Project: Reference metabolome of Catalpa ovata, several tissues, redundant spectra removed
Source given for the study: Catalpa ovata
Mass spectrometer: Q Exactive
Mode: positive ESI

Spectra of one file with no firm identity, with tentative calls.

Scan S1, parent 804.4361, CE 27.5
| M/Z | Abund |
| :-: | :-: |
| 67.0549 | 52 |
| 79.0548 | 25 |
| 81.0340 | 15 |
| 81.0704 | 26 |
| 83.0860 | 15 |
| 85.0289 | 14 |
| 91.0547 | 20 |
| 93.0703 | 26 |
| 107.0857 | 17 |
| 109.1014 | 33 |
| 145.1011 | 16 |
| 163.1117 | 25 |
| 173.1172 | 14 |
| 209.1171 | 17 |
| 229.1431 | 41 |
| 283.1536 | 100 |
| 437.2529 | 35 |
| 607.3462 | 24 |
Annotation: Tentative composition C39H66NO16+.
Peak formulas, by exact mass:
  67.0549: C5H7+
  79.0548: C6H7+
  81.0340: C5H5O+
  81.0704: C6H9+
  83.0860: C6H11+
  85.0289: C4H5O2+
  91.0547: C7H7+
  93.0703: C7H9+
  107.0857: C8H11+
  109.1014: C8H13+
  145.1011: C11H13+
  163.1117: C11H15O+
  173.1172: C9H17O3+
  209.1171: C12H17O3+
  229.1431: C12H21O4+
  283.1536: C15H23O5+
  437.2529: C24H37O7+
  607.3462: C33H51O10+ loss of C6H15NO6

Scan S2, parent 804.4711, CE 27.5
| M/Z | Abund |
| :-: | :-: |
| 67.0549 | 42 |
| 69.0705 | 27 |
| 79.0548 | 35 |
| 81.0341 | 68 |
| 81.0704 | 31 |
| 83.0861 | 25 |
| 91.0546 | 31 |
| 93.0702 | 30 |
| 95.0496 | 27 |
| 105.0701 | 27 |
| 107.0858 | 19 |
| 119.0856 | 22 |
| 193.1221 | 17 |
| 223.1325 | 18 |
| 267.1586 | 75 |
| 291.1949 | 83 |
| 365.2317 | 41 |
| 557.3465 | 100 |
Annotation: Small ions: 119.0856 C9H11+, 107.0858 C8H11+, 105.0701 C8H9+, 95.0496 C6H7O+, 93.0702 C7H9+, 91.0546 C7H7+, 83.0861 C6H11+, 81.0704 C6H9+, 81.0341 C5H5O+, 79.0548 C6H7+. Often a marker: 91.0546 (benzyl or tropylium); isomers are possible. No formula scored well. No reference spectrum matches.

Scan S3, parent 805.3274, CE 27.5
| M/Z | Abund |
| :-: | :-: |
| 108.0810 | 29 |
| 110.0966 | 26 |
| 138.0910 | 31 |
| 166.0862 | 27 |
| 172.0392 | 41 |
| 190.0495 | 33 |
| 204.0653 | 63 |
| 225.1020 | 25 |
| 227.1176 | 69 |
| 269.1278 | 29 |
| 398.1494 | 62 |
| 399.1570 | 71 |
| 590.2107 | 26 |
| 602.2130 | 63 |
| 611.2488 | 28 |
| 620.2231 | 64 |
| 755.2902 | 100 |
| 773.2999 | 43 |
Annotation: Ion C41H49N4O13+, likely [M+H]+ of C41H48N4O13; structure open. Class: Tetrapyrroles and derivatives.
Peak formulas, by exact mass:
  108.0810: C7H10N+
  110.0966: C7H12N+
  138.0910: C8H12NO+
  166.0862: C9H12NO2+
  172.0392: C10H6NO2+
  190.0495: C10H8NO3+
  204.0653: C11H10NO3+
  225.1020: C14H13N2O+
  227.1176: C14H15N2O+
  269.1278: C16H17N2O2+
  398.1494: C24H20N3O3+
  399.1570: C24H21N3O3+•
  590.2107: C28H34N2O12+•
  602.2130: C32H32N3O9+
  620.2231: C32H34N3O10+ loss of C9H15NO3

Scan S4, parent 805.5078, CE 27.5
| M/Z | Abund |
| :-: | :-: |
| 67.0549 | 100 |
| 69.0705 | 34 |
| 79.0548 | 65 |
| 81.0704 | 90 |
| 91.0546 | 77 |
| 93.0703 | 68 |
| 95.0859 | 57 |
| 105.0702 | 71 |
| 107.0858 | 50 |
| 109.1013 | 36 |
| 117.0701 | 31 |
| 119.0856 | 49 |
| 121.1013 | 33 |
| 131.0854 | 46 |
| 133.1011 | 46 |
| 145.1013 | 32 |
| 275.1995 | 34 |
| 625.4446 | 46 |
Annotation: Precursor loses C6H12O6 to 625.4446. Small ions: 145.1013 C11H13+, 133.1011 C10H13+, 131.0854 C10H11+, 121.1013 C9H13+, 119.0856 C9H11+, 117.0701 C9H9+, 109.1013 C8H13+, 107.0858 C8H11+, 105.0702 C8H9+, 95.0859 C7H11+, 93.0703 C7H9+, 91.0546 C7H7+, 81.0704 C6H9+, 79.0548 C6H7+. Often a marker: 91.0546 (benzyl or tropylium); isomers are possible. No formula scored well. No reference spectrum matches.

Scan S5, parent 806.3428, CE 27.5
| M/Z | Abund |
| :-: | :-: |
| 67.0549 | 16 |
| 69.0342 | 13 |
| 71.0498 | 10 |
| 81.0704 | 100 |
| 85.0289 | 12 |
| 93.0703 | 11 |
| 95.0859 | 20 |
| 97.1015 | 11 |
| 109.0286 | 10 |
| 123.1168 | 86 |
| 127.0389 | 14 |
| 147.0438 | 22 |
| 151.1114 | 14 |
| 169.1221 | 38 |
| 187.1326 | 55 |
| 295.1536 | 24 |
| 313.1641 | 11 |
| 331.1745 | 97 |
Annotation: Small ions: 169.1221 C10H17O2+, 151.1114 C10H15O+, 127.0389 C6H7O3+, 123.1168 C9H15+, 109.0286 C6H5O2+, 97.1015 C7H13+, 95.0859 C7H11+, 93.0703 C7H9+, 85.0289 C4H5O2+, 81.0704 C6H9+. No formula scored well. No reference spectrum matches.

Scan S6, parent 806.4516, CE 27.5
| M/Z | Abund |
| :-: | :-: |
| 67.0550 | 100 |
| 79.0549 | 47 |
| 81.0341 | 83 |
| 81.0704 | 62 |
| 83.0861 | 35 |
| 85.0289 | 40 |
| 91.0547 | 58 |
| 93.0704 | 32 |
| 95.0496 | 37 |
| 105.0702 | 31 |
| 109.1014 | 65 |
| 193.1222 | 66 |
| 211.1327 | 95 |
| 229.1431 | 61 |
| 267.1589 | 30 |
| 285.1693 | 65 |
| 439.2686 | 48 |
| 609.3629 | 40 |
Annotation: Tentative composition C39H68NO16+.
Peak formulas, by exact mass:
  67.0550: C5H7+
  79.0549: C6H7+
  81.0341: C5H5O+
  81.0704: C6H9+
  83.0861: C6H11+
  85.0289: C4H5O2+
  91.0547: C7H7+
  93.0704: C7H9+
  95.0496: C6H7O+
  105.0702: C8H9+
  109.1014: C8H13+
  193.1222: C12H17O2+
  211.1327: C12H19O3+
  229.1431: C12H21O4+
  267.1589: C15H23O4+
  285.1693: C15H25O5+
  439.2686: C24H39O7+
  609.3629: C33H53O10+ loss of C6H15NO6

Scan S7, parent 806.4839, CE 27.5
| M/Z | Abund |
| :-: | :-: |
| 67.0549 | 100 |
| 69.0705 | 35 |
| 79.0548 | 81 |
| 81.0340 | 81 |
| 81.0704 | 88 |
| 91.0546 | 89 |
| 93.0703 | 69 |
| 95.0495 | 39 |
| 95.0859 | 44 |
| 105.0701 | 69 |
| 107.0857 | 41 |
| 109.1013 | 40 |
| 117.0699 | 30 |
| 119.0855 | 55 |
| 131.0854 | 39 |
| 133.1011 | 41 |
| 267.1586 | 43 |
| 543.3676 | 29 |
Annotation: Small ions: 133.1011 C10H13+, 131.0854 C10H11+, 119.0855 C9H11+, 117.0699 C9H9+, 109.1013 C8H13+, 107.0857 C8H11+, 105.0701 C8H9+, 95.0859 C7H11+, 95.0495 C6H7O+, 93.0703 C7H9+, 91.0546 C7H7+, 81.0704 C6H9+, 81.0340 C5H5O+, 79.0548 C6H7+. Often a marker: 91.0546 (benzyl or tropylium); isomers are possible. No formula scored well. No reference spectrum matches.

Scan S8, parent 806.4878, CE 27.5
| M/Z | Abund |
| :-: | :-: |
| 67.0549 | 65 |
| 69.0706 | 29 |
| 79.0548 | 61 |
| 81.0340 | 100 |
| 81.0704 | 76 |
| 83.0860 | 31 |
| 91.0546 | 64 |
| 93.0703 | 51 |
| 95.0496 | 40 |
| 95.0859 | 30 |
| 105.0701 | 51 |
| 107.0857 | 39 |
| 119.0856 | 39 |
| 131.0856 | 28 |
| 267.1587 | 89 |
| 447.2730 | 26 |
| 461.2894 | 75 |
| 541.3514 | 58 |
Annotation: Small ions: 131.0856 C10H11+, 119.0856 C9H11+, 107.0857 C8H11+, 105.0701 C8H9+, 95.0859 C7H11+, 95.0496 C6H7O+, 93.0703 C7H9+, 91.0546 C7H7+, 83.0860 C6H11+, 81.0704 C6H9+, 81.0340 C5H5O+, 79.0548 C6H7+. Often a marker: 91.0546 (benzyl or tropylium); isomers are possible. No formula scored well. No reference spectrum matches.

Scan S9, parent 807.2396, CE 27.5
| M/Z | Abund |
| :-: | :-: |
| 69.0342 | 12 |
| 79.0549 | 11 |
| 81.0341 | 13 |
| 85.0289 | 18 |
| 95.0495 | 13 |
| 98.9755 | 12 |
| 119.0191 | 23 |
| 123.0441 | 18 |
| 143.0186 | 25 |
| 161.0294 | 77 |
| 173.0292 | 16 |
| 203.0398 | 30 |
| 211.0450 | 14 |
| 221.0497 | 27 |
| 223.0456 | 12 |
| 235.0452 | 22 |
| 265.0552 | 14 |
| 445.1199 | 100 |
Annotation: Tentative composition C30H47O25+.
Peak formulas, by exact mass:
  69.0342: C4H5O+
  79.0549: C6H7+
  81.0341: C5H5O+
  85.0289: C4H5O2+
  95.0495: C6H7O+
  123.0441: C7H7O2+
  143.0186: C2H7O7+
  173.0292: C3H9O8+
  203.0398: C4H11O9+
  211.0450: C6H11O8+
  223.0456: C7H11O8+
  235.0452: C8H11O8+
  265.0552: C9H13O9+
  445.1199: C15H25O15+

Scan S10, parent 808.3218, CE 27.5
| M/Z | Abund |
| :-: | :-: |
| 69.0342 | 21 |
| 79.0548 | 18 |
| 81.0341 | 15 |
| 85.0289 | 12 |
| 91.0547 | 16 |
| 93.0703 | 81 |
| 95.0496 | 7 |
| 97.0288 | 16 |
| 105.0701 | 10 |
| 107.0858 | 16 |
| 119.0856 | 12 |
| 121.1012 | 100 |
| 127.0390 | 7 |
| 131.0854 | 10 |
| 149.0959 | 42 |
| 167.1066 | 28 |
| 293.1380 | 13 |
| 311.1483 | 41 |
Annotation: Tentative composition C35H54NO20+.
Peak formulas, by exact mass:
  69.0342: C4H5O+
  79.0548: C6H7+
  81.0341: C5H5O+
  85.0289: C4H5O2+
  91.0547: C7H7+
  93.0703: C7H9+
  95.0496: C6H7O+
  97.0288: C5H5O2+
  105.0701: C8H9+
  107.0858: C8H11+
  119.0856: C9H11+
  121.1012: C9H13+
  127.0390: C6H7O3+
  131.0854: C10H11+
  149.0959: C10H13O+
  167.1066: C10H15O2+
  293.1380: C16H21O5+
  311.1483: C16H23O6+

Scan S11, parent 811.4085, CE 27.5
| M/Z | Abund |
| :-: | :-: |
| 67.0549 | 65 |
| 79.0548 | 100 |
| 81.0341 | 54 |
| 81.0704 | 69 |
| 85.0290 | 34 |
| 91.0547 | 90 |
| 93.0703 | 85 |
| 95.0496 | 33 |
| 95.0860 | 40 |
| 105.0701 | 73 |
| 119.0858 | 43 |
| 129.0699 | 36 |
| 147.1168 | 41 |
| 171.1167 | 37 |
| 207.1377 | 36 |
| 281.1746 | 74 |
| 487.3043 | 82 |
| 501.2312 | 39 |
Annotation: Precursor loses C12H20O10 to 487.3043. Small ions: 171.1167 C13H15+, 147.1168 C11H15+, 129.0699 C10H9+, 119.0858 C9H11+, 105.0701 C8H9+, 95.0860 C7H11+, 95.0496 C6H7O+, 93.0703 C7H9+, 91.0547 C7H7+, 81.0704 C6H9+. Often a marker: 91.0547 (benzyl or tropylium); isomers are possible. No formula scored well. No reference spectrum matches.

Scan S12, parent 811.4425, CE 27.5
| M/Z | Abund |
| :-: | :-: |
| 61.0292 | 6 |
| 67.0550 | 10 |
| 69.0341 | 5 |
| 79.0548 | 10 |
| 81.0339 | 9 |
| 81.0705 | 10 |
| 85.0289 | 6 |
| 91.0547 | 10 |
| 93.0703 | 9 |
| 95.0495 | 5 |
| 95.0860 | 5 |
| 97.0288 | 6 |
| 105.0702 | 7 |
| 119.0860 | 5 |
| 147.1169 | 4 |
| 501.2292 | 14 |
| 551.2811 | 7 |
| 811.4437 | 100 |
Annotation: Tentative composition C40H68NaO15+.
Peak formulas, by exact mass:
  61.0292: C2H5O2+
  67.0550: C5H7+
  69.0341: C4H5O+
  79.0548: C6H7+
  81.0339: C5H5O+
  81.0705: C6H9+
  85.0289: C4H5O2+
  91.0547: C7H7+
  93.0703: C7H9+
  95.0495: C6H7O+
  95.0860: C7H11+
  97.0288: C5H5O2+
  105.0702: C8H9+
  119.0860: C9H11+
  147.1169: C11H15+
  811.4437: C40H68NaO15+ precursor

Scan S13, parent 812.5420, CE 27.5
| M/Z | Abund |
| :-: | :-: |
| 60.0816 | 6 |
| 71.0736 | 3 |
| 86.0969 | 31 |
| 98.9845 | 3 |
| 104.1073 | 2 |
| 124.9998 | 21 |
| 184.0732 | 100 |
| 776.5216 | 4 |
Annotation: Ion C44H79NO10P+, likely [M+H]+ of C44H78NO10P; structure open. Class: Glycerophospholipids.
Peak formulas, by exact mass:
  60.0816: C3H10N+
  86.0969: C5H12N+
  124.9998: C2H6O4P+
  184.0732: C5H15NO4P+
  776.5216: C44H75NO8P+ loss of 2 H2O

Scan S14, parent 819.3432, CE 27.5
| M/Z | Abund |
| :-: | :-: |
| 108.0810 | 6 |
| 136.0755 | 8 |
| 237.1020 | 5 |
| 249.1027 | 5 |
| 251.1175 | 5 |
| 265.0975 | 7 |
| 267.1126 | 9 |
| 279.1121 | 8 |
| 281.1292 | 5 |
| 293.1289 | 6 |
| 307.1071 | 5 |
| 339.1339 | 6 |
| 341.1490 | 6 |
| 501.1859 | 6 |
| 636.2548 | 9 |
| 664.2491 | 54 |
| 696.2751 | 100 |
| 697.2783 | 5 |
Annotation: Small ions: 136.0755 C8H10NO+, 108.0810 C7H10N+. No formula scored well. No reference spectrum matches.

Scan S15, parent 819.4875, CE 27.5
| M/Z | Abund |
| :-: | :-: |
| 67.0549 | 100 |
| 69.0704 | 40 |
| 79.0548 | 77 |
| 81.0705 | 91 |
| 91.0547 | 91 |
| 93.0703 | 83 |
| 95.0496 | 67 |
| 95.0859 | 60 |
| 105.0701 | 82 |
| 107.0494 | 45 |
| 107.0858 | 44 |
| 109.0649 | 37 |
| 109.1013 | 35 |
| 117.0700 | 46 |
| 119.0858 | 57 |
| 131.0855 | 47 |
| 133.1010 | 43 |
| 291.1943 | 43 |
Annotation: Small ions: 133.1010 C10H13+, 131.0855 C10H11+, 119.0858 C9H11+, 117.0700 C9H9+, 109.1013 C8H13+, 109.0649 C7H9O+, 107.0858 C8H11+, 107.0494 C7H7O+, 105.0701 C8H9+, 95.0859 C7H11+, 95.0496 C6H7O+, 93.0703 C7H9+, 91.0547 C7H7+, 81.0705 C6H9+, 69.0704 C5H9+. Often a marker: 91.0547 (benzyl or tropylium); isomers are possible. No formula scored well. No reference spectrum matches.

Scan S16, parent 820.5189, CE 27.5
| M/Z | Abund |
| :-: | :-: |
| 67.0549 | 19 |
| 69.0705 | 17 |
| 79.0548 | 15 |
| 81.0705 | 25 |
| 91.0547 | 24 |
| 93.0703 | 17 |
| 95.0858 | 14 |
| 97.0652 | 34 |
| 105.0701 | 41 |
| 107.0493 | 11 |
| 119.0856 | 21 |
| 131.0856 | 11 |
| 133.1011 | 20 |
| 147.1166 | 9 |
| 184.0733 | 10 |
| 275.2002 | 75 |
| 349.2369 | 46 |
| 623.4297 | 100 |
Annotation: Ion C45H74NO12+, likely [M+NH4]+ of C45H70O12; structure open.
Peak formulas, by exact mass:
  67.0549: C5H7+
  69.0705: C5H9+
  79.0548: C6H7+
  81.0705: C6H9+
  91.0547: C7H7+
  93.0703: C7H9+
  95.0858: C7H11+
  97.0652: C6H9O+
  105.0701: C8H9+
  107.0493: C7H7O+
  119.0856: C9H11+
  131.0856: C10H11+
  133.1011: C10H13+
  147.1166: C11H15+
  184.0733: C9H12O4+•
  275.2002: C18H27O2+
  349.2369: C21H33O4+
  623.4297: C39H59O6+ loss of C6H15NO6
Possible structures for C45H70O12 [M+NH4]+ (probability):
  arabidopside B, CCC=CCC1C(=O)C=CC1CCCCCCCC(=O)OCC(COC1OC(CO)C(O)C(O)C1O)OC(=O)CCCCCCCC1C=CC(=O)C1CC=CCC, p=0.49
  something else, p=0.51

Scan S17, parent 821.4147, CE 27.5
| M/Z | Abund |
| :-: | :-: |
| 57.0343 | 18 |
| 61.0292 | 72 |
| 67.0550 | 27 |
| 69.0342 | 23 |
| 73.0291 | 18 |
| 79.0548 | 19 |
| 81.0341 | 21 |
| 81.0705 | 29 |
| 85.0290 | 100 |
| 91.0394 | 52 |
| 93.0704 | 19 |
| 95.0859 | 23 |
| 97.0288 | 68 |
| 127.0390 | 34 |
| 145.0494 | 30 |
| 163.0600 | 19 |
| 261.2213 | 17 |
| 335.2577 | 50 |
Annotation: Tentative composition C39H65O18+.
Peak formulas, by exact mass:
  57.0343: C3H5O+
  61.0292: C2H5O2+
  67.0550: C5H7+
  69.0342: C4H5O+
  73.0291: C3H5O2+
  79.0548: C6H7+
  81.0341: C5H5O+
  81.0705: C6H9+
  85.0290: C4H5O2+
  91.0394: C3H7O3+
  93.0704: C7H9+
  95.0859: C7H11+
  97.0288: C5H5O2+
  127.0390: C6H7O3+
  145.0494: C6H9O4+
  163.0600: C6H11O5+
  261.2213: C18H29O+
  335.2577: C21H35O3+

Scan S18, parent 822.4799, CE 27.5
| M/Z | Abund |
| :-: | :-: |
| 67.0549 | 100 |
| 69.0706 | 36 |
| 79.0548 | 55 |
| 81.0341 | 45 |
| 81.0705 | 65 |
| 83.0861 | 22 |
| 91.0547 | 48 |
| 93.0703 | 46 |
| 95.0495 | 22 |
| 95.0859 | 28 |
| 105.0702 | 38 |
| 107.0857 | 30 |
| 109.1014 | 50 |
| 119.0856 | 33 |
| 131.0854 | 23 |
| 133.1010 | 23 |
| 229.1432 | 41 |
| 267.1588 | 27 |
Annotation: Small ions: 133.1010 C10H13+, 131.0854 C10H11+, 119.0856 C9H11+, 109.1014 C8H13+, 107.0857 C8H11+, 105.0702 C8H9+, 95.0859 C7H11+, 95.0495 C6H7O+, 93.0703 C7H9+, 91.0547 C7H7+, 83.0861 C6H11+, 81.0705 C6H9+, 81.0341 C5H5O+, 79.0548 C6H7+. Often a marker: 91.0547 (benzyl or tropylium); isomers are possible. No formula scored well. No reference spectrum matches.

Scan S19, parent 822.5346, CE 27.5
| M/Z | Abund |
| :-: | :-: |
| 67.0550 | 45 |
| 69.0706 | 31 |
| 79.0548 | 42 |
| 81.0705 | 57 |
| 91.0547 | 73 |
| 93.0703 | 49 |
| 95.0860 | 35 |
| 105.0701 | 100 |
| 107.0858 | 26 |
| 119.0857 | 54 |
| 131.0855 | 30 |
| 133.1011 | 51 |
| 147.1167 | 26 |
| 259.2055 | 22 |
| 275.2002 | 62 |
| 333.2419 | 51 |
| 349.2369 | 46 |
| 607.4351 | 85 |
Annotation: Small ions: 147.1167 C11H15+, 133.1011 C10H13+, 131.0855 C10H11+, 119.0857 C9H11+, 107.0858 C8H11+, 105.0701 C8H9+, 95.0860 C7H11+, 93.0703 C7H9+, 91.0547 C7H7+, 81.0705 C6H9+. Often a marker: 91.0547 (benzyl or tropylium); isomers are possible. No formula scored well. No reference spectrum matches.

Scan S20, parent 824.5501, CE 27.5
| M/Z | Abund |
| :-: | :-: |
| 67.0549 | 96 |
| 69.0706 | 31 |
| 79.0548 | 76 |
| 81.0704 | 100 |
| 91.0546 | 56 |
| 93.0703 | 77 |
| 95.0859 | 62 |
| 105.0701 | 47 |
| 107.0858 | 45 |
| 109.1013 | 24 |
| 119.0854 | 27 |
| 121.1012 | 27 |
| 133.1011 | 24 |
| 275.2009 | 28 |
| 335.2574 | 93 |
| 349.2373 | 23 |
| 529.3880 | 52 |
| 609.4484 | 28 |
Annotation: Small ions: 133.1011 C10H13+, 121.1012 C9H13+, 119.0854 C9H11+, 109.1013 C8H13+, 107.0858 C8H11+, 105.0701 C8H9+, 95.0859 C7H11+, 93.0703 C7H9+, 91.0546 C7H7+, 81.0704 C6H9+. Often a marker: 91.0546 (benzyl or tropylium); isomers are possible. No formula scored well. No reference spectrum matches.

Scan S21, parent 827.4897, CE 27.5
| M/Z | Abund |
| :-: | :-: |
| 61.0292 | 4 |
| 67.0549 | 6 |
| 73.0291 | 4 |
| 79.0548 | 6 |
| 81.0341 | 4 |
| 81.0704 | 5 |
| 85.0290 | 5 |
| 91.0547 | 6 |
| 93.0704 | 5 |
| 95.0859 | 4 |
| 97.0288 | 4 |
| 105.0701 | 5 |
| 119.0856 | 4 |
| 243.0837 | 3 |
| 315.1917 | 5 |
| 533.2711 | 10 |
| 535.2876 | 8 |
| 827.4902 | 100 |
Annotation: Small ions: 119.0856 C9H11+, 105.0701 C8H9+, 97.0288 C5H5O2+, 95.0859 C7H11+, 93.0704 C7H9+, 91.0547 C7H7+, 81.0704 C6H9+. Often a marker: 91.0547 (benzyl or tropylium); isomers are possible. No formula scored well. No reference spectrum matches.

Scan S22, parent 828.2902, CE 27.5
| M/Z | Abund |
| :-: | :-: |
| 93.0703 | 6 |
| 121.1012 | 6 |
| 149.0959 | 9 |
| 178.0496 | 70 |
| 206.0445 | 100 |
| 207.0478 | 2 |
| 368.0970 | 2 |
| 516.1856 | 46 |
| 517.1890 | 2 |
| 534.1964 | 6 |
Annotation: Small ions: 149.0959 C10H13O+, 121.1012 C9H13+, 93.0703 C7H9+. No formula scored well. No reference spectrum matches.

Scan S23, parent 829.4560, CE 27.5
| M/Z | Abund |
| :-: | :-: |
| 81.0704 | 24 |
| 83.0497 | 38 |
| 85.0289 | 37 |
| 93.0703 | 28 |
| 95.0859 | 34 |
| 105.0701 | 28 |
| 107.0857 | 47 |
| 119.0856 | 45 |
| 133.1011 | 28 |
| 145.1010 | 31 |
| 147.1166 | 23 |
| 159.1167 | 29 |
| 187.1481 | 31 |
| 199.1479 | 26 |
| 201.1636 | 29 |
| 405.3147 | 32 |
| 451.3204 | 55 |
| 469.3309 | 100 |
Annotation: Tentatively CC1(C)CCC2(C(=O)OC3OC(CO)C(O)C(O)C3O)CCC3(C)C(=CCC4C5(C)CC(O)C(OC6OC(CO)C(O)C(O)C6O)C(C)(CO)C5CCC43C)C2C1O or a related isomer (C42H68O16, [M+H]+).
Peak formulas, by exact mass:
  81.0704: C6H9+
  83.0497: C5H7O+
  85.0289: C4H5O2+
  93.0703: C7H9+
  95.0859: C7H11+
  105.0701: C8H9+
  107.0857: C8H11+
  119.0856: C9H11+
  133.1011: C10H13+
  145.1010: C11H13+
  147.1166: C11H15+
  159.1167: C12H15+
  187.1481: C14H19+
  199.1479: C15H19+
  201.1636: C15H21+
  405.3147: C29H41O+
  451.3204: C30H43O3+
  469.3309: C30H45O4+

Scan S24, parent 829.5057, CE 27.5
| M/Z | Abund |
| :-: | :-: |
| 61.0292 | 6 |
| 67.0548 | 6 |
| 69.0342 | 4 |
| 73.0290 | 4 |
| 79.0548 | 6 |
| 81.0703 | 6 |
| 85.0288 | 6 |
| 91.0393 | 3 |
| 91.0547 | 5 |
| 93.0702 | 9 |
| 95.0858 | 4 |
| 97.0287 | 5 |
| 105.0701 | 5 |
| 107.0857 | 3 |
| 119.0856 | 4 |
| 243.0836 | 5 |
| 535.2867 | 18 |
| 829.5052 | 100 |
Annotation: Small ions: 119.0856 C9H11+, 107.0857 C8H11+, 105.0701 C8H9+, 97.0287 C5H5O2+, 95.0858 C7H11+, 93.0702 C7H9+, 91.0547 C7H7+, 91.0393 C3H7O3+, 85.0288 C4H5O2+, 81.0703 C6H9+, 79.0548 C6H7+. Often a marker: 91.0547 (benzyl or tropylium); isomers are possible. No formula scored well. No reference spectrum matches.

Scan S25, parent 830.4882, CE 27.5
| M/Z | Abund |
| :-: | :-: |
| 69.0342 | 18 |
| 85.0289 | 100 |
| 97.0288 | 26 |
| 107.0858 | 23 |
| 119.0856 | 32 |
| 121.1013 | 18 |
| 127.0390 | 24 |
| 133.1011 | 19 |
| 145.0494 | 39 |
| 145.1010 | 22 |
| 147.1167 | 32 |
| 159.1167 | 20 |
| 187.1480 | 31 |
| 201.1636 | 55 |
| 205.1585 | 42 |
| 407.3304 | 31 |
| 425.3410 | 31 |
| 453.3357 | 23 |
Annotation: Tentatively CC1(C)CCC2(C(=O)OC3OC(CO)C(O)C(O)C3OC3OC(CO)C(O)C(O)C3O)CCC3(C)C(=CCC4C5(C)CC(O)C(O)C(C)(C)C5CCC43C)C2C1O or a related isomer (C42H68O15, [M+NH4]+). Class: Prenol lipids.
Peak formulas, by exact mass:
  69.0342: C4H5O+
  85.0289: C4H5O2+
  97.0288: C5H5O2+
  107.0858: C8H11+
  119.0856: C9H11+
  121.1013: C9H13+
  127.0390: C6H7O3+
  133.1011: C10H13+
  145.0494: C6H9O4+
  145.1010: C11H13+
  147.1167: C11H15+
  159.1167: C12H15+
  187.1480: C14H19+
  201.1636: C15H21+
  205.1585: C14H21O+
  407.3304: C29H43O+
  425.3410: C29H45O2+
  453.3357: C30H45O3+
Possible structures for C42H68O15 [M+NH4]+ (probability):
  CC1(C)CCC2(C(=O)OC3OC(CO)C(O)C(O)C3OC3OC(CO)C(O)C(O)C3O)CCC3(C)C(=CCC4C5(C)CC(O)C(O)C(C)(C)C5CCC43C)C2C1O, p=0.33
  CC1(C)CCC2(C(=O)OC3OC(COC4OC(CO)C(O)C(O)C4O)C(O)C(O)C3O)CCC3(C)C(=CCC4C5(C)CC(O)C(O)C(C)(C)C5CCC43C)C2C1O, p=0.03
  something else, p=0.64
